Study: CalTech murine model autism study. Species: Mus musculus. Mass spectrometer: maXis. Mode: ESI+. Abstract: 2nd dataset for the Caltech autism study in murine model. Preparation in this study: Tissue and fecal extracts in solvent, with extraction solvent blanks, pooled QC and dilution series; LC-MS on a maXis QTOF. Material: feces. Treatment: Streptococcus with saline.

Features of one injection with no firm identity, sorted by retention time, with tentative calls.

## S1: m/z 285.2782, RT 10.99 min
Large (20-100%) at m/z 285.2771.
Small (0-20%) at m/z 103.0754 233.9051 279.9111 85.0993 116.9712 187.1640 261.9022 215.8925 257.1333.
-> Composition C18H37O2+; not identified further.

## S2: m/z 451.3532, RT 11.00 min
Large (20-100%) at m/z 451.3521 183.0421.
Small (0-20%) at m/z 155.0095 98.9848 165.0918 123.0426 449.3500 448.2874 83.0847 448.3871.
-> Composition C29H48NaO2+; not identified further. Another ion of the same compound would help confirm this.

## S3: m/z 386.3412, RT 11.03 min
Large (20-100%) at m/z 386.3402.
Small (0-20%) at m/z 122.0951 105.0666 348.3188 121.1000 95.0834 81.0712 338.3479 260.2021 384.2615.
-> Ion formula probably C26H44NO+.

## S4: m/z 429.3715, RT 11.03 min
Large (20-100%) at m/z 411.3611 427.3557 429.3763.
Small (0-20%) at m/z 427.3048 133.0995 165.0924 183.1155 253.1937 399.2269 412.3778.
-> Ranked ion formulas (unconfirmed): C29H49O2+ 0.93. Assuming C29H49O2+: peaks explained: 411.3611 C29H47O+, 183.1155 C14H15+, 133.0995 C10H13+. Precursor loses H2O to 411.3611.

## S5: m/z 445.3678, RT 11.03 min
Large (20-100%) at m/z 165.0912 [C10H13O2+] 445.3701 [C29H49O3+ precursor].
Small (0-20%) at m/z 427.3589 443.3471 164.0822 [C10H12O2+•] 205.1219 [C13H17O2+] 389.2188 81.0676 135.1190 159.1183.
-> Ion C29H49O3+, likely [M+H]+ of C29H48O3; structure open. Likely class: Prenol lipids.

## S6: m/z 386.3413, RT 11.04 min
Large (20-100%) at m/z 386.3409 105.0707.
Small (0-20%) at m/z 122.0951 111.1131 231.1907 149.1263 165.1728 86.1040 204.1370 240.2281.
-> Ion C26H44NO+, likely [M+H]+ of C26H43NO; structure open.

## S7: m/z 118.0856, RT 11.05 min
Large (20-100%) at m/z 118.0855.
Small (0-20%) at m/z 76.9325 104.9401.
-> Ion formula probably C5H12NO2+.

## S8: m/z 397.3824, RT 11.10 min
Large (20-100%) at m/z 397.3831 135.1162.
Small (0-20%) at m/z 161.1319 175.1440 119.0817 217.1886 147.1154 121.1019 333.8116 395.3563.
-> Ion formula probably C29H49+.

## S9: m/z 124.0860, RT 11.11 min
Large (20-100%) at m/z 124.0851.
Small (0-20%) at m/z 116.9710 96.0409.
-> Composition C6H10N3+; not identified further. This scan alone may not settle the call.

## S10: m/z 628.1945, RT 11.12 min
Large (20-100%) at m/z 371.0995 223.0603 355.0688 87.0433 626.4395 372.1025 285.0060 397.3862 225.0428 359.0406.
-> Reads as siloxane background ion. This scan alone may not settle the call.

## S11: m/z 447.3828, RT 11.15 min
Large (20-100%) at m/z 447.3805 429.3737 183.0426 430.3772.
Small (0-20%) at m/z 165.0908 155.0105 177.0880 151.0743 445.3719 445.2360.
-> Ion C29H51O3+, likely [M+H]+ of C29H50O3; structure open.

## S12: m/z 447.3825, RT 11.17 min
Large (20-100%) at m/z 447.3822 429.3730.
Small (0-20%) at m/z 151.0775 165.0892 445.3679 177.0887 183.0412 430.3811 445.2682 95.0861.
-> Ion formula probably C29H51O3+.

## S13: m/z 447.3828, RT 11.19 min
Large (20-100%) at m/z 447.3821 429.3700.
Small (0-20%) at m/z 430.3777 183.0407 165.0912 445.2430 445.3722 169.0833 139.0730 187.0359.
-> Composition C29H51O3+; not identified further.

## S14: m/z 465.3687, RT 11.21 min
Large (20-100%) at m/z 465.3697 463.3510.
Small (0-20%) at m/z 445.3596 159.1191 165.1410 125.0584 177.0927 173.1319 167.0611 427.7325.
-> Precursor loses HF to 445.3596. Small ions: 173.1319 C13H17+.

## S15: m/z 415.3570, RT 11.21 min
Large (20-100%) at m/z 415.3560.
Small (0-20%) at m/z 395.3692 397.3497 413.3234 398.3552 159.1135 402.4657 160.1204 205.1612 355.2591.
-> Ion formula probably C28H47O2+. This scan alone may not settle the call.

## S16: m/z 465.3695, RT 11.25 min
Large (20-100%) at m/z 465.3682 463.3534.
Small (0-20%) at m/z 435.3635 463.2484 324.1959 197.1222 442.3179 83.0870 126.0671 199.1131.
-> Ranked ion formulas (unconfirmed): C32H49O2+ 0.19.

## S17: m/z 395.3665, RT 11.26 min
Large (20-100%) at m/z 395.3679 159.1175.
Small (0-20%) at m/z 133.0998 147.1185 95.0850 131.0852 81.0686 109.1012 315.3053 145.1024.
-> Ion formula probably C29H47+. This scan alone may not settle the call.

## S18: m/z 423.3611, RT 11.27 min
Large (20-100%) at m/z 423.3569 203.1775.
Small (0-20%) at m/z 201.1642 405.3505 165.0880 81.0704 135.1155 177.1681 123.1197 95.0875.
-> Precursor loses H2O to 405.3505. Small ions: 135.1155 C10H15+, 81.0704 C6H9+.

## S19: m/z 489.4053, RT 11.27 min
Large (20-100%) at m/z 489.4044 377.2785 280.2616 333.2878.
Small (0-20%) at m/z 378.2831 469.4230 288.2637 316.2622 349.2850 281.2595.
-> Ranked ion formulas (unconfirmed): C30H53N2O3+ 0.19.

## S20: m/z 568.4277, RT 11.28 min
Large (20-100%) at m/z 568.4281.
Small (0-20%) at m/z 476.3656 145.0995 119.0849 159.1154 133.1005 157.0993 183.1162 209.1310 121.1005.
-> Small ions: 159.1154 C12H15+, 145.0995 C11H13+, 133.1005 C10H13+, 121.1005 C9H13+, 119.0849 C9H11+.

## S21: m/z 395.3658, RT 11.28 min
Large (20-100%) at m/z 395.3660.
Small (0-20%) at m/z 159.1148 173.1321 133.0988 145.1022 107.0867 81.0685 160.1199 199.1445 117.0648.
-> Ion formula probably C29H47+. This scan alone may not settle the call.

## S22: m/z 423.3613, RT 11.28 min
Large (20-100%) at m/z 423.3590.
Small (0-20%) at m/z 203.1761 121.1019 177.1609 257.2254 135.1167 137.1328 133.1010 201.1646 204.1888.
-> Ion formula probably C30H47O+.

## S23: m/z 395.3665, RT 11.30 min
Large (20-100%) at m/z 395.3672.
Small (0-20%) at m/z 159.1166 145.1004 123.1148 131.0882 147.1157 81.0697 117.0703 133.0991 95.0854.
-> Ion formula probably C29H47+. This scan alone may not settle the call.

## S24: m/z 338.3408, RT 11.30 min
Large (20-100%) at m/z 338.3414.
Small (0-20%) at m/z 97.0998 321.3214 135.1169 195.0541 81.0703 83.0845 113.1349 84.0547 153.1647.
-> Tentatively the lipid FA 22:1 amide (C22H43NO, [M+H]+).

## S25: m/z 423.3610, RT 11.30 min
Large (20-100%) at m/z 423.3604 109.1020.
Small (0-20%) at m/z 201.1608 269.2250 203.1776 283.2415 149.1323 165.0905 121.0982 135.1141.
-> Composition C30H47O+; not identified further.

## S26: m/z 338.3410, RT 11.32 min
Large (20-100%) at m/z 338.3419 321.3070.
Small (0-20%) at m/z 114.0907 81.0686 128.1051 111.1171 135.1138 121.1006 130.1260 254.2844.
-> Ion formula probably C22H44NO+.

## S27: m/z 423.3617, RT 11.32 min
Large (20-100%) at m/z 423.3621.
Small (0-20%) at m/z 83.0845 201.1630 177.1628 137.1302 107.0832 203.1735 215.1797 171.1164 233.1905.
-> Composition C30H47O+; not identified further.

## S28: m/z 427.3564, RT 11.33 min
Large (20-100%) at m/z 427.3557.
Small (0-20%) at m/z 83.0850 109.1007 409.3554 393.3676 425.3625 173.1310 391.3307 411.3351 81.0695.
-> Ion formula probably C29H47O2+.

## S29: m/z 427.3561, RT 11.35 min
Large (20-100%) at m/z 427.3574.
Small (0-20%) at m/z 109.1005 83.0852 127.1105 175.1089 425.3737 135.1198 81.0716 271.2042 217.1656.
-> Composition C29H47O2+; not identified further.

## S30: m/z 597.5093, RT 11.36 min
Large (20-100%) at m/z 299.2568 [C18H35O3+] 253.2149 [C16H29O2+] 235.2045 [C16H27O+].
Small (0-20%) at m/z 300.2592 597.5161 217.1955 281.2494 135.1158 [C10H15+] 121.1005 [C9H13+] 111.1178.
-> Ion formula probably C36H69O6+.

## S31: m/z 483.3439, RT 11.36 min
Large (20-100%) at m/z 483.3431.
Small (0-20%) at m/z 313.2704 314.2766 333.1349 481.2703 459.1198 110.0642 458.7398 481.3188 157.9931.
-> Not annotated.

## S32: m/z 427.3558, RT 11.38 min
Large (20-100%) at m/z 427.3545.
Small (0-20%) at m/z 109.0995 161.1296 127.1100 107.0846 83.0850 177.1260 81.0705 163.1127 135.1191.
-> Ion formula probably C29H47O2+.

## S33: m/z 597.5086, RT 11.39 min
Large (20-100%) at m/z 299.2566 [C18H35O3+] 253.2150 [C16H29O2+].
Small (0-20%) at m/z 300.2591 597.5156 217.1938 [C16H25+] 235.2032 [C16H27O+] 135.1147 281.2484 121.1001 [C9H13+] 254.2178.
-> Ion formula probably C36H69O6+.

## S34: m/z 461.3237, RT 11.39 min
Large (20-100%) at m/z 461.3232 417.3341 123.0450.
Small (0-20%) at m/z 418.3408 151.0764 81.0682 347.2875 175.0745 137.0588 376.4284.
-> Precursor loses CO2 to 417.3341.
